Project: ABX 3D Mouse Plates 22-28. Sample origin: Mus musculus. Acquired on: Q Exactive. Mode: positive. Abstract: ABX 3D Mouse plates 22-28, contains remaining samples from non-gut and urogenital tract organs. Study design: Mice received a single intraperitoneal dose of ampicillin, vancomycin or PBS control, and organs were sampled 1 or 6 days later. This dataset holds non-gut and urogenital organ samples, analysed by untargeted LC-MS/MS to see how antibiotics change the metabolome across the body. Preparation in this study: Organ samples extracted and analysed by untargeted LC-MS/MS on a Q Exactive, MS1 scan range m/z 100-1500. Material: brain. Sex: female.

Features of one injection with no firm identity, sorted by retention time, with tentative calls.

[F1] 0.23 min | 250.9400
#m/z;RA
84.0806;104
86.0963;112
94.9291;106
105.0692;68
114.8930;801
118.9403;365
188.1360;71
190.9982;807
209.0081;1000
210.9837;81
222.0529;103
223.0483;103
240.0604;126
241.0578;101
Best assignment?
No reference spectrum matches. Formula: undetermined.

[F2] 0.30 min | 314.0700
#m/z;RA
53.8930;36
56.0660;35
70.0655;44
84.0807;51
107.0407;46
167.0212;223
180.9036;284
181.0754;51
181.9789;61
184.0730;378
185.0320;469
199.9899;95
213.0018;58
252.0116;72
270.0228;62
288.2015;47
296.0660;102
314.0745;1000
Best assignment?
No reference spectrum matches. Formula: undetermined. By mass alone: 84.0807 C5H10N+, 70.0655 C4H8N+.

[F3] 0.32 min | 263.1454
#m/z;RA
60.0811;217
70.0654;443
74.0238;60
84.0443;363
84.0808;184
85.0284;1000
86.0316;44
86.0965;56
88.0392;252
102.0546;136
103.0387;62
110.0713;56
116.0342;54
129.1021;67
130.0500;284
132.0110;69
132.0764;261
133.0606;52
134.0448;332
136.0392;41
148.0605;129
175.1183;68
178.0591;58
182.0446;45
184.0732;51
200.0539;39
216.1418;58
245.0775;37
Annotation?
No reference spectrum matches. Formula: undetermined. By mass alone: 60.0811 C3H10N+.

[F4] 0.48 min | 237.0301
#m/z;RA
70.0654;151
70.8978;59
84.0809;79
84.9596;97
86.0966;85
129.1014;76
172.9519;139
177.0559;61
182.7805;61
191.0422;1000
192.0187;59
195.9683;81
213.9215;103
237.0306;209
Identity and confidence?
Ion formula probably C8H10N2NaO3S+. Another ion of the same compound would help confirm this.
Peak assignments: 70.0654 C4H8N+; 84.0809 C5H10N+; 191.0422 C7H8N2NaO3+; 237.0306 C8H10N2NaO3S+ (precursor)

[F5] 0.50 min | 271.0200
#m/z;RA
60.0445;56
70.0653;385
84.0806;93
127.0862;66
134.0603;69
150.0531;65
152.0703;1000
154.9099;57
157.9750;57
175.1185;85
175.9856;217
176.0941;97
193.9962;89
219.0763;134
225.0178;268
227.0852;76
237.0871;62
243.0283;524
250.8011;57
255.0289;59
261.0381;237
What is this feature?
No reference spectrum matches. Formula: undetermined. By mass alone: 70.0653 C4H8N+, 60.0445 C2H6NO+.

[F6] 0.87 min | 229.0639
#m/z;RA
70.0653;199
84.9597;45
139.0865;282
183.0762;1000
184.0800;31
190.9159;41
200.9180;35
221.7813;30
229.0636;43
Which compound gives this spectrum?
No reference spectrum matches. Tentative formulas, best first: C9H13N2O3S+, score 0.87. If right, neutral C9H12N2O3S, [M+H]+. If C9H13N2O3S+: assigned ions: 183.0762 C8H11N2O3+, 139.0865 C7H11N2O+, 70.0653 C4H8N+.

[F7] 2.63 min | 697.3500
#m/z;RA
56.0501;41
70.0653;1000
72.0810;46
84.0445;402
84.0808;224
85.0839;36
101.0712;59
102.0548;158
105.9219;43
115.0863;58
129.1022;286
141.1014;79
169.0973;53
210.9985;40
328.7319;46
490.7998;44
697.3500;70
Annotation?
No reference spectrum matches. Formula: undetermined. By mass alone: 169.0973 C8H13N2O2+, 129.1022 C6H13N2O+, 115.0863 C5H11N2O+, 102.0548 C4H8NO2+, 101.0712 C4H9N2O+, 84.0808 C5H10N+, 84.0445 C4H6NO+, 70.0653 C4H8N+.

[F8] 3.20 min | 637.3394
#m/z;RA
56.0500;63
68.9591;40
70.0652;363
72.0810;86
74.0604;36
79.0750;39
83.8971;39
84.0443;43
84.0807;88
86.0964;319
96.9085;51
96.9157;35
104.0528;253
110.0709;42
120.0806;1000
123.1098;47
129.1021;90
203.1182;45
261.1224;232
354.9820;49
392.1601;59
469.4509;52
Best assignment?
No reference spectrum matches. Formula: undetermined. By mass alone: 129.1021 C6H13N2O+, 120.0806 C8H10N+, 86.0964 C5H12N+, 84.0807 C5H10N+, 72.0810 C4H10N+, 70.0652 C4H8N+.

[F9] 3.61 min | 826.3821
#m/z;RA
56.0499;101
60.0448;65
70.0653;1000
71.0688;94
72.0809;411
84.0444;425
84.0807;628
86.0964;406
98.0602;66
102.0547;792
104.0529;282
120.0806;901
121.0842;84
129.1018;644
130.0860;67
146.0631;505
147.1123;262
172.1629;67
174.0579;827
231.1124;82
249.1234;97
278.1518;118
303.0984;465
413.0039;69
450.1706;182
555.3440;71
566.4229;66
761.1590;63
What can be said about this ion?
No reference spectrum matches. Formula: undetermined. By mass alone: 147.1123 C6H15N2O2+, 130.0860 C6H12NO2+, 129.1018 C6H13N2O+, 120.0806 C8H10N+, 102.0547 C4H8NO2+, 98.0602 C5H8NO+, 86.0964 C5H12N+, 84.0807 C5H10N+, 84.0444 C4H6NO+, 72.0809 C4H10N+, 70.0653 C4H8N+, 60.0448 C2H6NO+, 56.0499 C3H6N+.

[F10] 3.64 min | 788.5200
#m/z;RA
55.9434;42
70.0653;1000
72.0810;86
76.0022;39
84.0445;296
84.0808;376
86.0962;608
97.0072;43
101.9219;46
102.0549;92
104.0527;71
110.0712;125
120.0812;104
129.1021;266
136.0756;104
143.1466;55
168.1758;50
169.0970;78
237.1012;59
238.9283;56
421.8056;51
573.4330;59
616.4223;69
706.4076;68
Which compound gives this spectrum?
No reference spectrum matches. Formula: undetermined. By mass alone: 169.0970 C8H13N2O2+, 136.0756 C8H10NO+, 129.1021 C6H13N2O+, 110.0712 C5H8N3+, 102.0549 C4H8NO2+, 86.0962 C5H12N+, 84.0808 C5H10N+, 84.0445 C4H6NO+, 72.0810 C4H10N+, 70.0653 C4H8N+.

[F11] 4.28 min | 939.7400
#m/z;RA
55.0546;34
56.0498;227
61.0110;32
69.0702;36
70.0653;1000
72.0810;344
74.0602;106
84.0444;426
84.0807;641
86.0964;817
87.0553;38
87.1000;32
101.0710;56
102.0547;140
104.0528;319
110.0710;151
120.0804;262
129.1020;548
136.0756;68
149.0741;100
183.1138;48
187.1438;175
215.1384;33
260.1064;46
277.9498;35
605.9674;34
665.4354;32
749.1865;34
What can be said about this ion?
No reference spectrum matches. Formula: undetermined. By mass alone: 136.0756 C8H10NO+, 129.1020 C6H13N2O+, 120.0804 C8H10N+, 110.0710 C5H8N3+, 102.0547 C4H8NO2+, 101.0710 C4H9N2O+, 86.0964 C5H12N+, 84.0807 C5H10N+, 84.0444 C4H6NO+, 74.0602 C3H8NO+, 72.0810 C4H10N+, 70.0653 C4H8N+, 56.0498 C3H6N+.

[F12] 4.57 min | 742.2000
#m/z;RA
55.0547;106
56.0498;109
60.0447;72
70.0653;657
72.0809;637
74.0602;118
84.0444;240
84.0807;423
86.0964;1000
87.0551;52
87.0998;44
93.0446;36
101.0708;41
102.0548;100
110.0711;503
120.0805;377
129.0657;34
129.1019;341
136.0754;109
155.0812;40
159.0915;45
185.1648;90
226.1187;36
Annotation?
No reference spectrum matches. Formula: undetermined. By mass alone: 136.0754 C8H10NO+, 129.1019 C6H13N2O+, 120.0805 C8H10N+, 110.0711 C5H8N3+, 102.0548 C4H8NO2+, 87.0551 C3H7N2O+, 86.0964 C5H12N+, 84.0807 C5H10N+, 84.0444 C4H6NO+, 74.0602 C3H8NO+, 72.0809 C4H10N+, 70.0653 C4H8N+, 60.0447 C2H6NO+, 56.0498 C3H6N+, 55.0547 C4H7+.

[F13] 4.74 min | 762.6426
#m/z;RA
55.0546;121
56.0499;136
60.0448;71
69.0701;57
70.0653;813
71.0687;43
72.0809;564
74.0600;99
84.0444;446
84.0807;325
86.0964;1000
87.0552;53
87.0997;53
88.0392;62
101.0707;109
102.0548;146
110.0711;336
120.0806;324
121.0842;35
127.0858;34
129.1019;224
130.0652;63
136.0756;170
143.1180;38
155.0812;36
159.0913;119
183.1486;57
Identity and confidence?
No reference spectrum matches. Formula: undetermined. By mass alone: 159.0913 C10H11N2+, 136.0756 C8H10NO+, 130.0652 C9H8N+, 129.1019 C6H13N2O+, 120.0806 C8H10N+, 110.0711 C5H8N3+, 102.0548 C4H8NO2+, 101.0707 C4H9N2O+, 88.0392 C3H6NO2+, 87.0552 C3H7N2O+, 86.0964 C5H12N+, 84.0807 C5H10N+, 84.0444 C4H6NO+, 74.0600 C3H8NO+, 72.0809 C4H10N+, 70.0653 C4H8N+, 69.0701 C5H9+, 60.0448 C2H6NO+, 56.0499 C3H6N+, 55.0546 C4H7+.

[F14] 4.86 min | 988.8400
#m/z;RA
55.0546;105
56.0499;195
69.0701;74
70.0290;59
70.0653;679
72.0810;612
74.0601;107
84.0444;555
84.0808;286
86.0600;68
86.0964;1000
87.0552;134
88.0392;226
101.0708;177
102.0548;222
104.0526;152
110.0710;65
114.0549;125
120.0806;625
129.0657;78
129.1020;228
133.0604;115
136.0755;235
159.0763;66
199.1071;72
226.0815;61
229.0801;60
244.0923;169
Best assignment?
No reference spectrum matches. Formula: undetermined. By mass alone: 159.0763 C6H11N2O3+, 136.0755 C8H10NO+, 129.1020 C6H13N2O+, 129.0657 C5H9N2O2+, 120.0806 C8H10N+, 114.0549 C5H8NO2+, 110.0710 C5H8N3+, 102.0548 C4H8NO2+, 101.0708 C4H9N2O+, 88.0392 C3H6NO2+, 87.0552 C3H7N2O+, 86.0964 C5H12N+, 86.0600 C4H8NO+, 84.0808 C5H10N+, 84.0444 C4H6NO+, 74.0601 C3H8NO+, 72.0810 C4H10N+, 70.0653 C4H8N+, 70.0290 C3H4NO+, 69.0701 C5H9+, 56.0499 C3H6N+, 55.0546 C4H7+.

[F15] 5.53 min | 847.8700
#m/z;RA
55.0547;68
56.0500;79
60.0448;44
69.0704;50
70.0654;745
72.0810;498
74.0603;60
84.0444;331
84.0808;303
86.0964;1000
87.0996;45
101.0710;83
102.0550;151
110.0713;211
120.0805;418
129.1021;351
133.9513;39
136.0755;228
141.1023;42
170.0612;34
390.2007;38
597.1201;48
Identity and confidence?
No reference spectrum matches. Formula: undetermined. By mass alone: 136.0755 C8H10NO+, 129.1021 C6H13N2O+, 120.0805 C8H10N+, 110.0713 C5H8N3+, 102.0550 C4H8NO2+, 101.0710 C4H9N2O+, 86.0964 C5H12N+, 84.0808 C5H10N+, 84.0444 C4H6NO+, 74.0603 C3H8NO+, 72.0810 C4H10N+, 70.0654 C4H8N+, 56.0500 C3H6N+.

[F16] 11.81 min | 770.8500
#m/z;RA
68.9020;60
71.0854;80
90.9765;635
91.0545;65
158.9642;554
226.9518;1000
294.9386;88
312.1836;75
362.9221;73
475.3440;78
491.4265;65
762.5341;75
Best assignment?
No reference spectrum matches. Formula: undetermined. By mass alone: 91.0545 C7H7+, 71.0854 C5H11+.
